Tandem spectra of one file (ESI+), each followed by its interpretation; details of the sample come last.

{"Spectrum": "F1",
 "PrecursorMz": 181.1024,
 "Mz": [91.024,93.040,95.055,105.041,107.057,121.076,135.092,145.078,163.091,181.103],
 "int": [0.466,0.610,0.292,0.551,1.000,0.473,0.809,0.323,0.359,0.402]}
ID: Neutral losses: H2O to 163.091. Formula: undetermined. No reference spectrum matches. Eluted at 0.6 min.

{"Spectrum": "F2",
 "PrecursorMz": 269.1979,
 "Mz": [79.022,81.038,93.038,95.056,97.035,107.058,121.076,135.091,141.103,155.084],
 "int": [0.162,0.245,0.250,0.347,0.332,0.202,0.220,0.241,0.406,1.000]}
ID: Low-mass fragments fit 135.091 C8H11N2+, 121.076 C7H9N2+. Formula: undetermined. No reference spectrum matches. Eluted at 1.8 min.

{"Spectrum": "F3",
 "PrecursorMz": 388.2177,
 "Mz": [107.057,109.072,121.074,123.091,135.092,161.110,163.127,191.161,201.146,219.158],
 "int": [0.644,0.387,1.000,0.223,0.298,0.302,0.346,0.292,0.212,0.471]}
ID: Low-mass fragments fit 135.092 C8H11N2+. Formula: undetermined. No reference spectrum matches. Eluted at 0.8 min.

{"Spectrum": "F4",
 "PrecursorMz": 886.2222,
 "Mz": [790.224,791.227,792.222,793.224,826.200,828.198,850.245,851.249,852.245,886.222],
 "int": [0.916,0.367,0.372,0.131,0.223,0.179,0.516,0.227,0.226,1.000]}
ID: Neutral losses: HCl to 850.245, C2H4O2 to 826.200. Formula: undetermined. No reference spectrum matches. Eluted at 2.1 min.

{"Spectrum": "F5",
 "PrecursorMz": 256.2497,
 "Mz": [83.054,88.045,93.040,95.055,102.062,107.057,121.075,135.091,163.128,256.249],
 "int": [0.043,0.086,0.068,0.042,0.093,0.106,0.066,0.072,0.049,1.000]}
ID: Formula: undetermined. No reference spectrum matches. Eluted at 4.2 min.

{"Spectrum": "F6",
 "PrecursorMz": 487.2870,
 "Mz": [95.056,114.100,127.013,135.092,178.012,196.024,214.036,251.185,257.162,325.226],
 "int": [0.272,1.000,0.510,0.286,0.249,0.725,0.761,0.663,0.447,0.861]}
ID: Low-mass fragments fit 135.092 C8H11N2+. Formula: undetermined. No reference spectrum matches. Eluted at 0.5 min.

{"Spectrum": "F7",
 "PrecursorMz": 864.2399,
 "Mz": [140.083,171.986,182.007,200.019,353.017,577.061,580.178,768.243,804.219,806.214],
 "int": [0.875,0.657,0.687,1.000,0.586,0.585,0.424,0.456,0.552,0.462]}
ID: Neutral losses: C2H4O2 to 804.219. Formula: undetermined. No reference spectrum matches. Eluted at 2.2 min.

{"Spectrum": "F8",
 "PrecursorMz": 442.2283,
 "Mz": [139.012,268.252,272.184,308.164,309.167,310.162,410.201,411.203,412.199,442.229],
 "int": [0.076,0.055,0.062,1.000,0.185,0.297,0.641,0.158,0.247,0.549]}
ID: Neutral losses: CH4O to 410.201. Formula: undetermined. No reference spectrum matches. Eluted at 0.8 min.

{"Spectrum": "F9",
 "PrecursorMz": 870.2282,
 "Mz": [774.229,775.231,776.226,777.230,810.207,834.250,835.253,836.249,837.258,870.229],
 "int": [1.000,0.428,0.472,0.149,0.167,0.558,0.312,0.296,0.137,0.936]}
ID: Neutral losses: HCl to 834.250, C2H4O2 to 810.207. Formula: undetermined. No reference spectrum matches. Eluted at 3.6 min.

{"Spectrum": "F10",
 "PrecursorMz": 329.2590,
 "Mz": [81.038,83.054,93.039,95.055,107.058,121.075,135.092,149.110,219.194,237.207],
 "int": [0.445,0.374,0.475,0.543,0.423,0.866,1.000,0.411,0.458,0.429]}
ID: [M+H]+ of C21H32N2O; probably Stanozolol, CC12Cc3c[nH]nc3CC1CCC1C2CCC2(C)C1CCC2(C)O or a near isomer. Some main peaks are unassigned, so the spectrum may be mixed. Eluted at 2.2 min.

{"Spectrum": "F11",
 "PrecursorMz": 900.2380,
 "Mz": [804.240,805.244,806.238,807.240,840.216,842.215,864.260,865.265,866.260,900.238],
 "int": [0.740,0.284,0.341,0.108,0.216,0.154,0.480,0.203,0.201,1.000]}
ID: Neutral losses: HCl to 864.260, C2H4O2 to 840.216. Formula: undetermined. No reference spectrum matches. Eluted at 2.6 min.

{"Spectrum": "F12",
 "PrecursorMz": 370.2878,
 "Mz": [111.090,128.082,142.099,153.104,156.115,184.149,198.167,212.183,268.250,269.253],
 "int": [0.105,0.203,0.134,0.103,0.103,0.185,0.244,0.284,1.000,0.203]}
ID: Low-mass fragments fit 128.082 C5H10N3O+. Formula: undetermined. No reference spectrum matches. Eluted at 1.2 min.

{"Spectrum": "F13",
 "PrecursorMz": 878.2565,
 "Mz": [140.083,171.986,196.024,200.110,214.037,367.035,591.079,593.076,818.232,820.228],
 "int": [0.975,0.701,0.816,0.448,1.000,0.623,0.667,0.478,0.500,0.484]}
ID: Neutral losses: C2H4O2 to 818.232. Formula: undetermined. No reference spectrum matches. Eluted at 2.7 min.

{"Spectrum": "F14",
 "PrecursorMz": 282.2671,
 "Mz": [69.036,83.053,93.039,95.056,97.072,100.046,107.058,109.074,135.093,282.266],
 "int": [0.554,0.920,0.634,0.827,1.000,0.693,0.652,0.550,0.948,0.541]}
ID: Formula: undetermined. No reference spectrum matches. Eluted at 4.4 min.

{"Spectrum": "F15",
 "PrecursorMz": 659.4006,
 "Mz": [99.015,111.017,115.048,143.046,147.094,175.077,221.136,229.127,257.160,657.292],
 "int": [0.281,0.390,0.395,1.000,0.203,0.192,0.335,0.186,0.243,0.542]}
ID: Formula: undetermined. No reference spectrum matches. Eluted at 3.6 min.

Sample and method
Source: Moorena bouillonii
Mass spectrometer: impact HD
Material: cyanobacterial biomass
Setting: Solomon Islands
Shrimp association: shrimp
Extract: dichloromethane-methanol (2:1)
Data set: Moorena bouillonii extracts
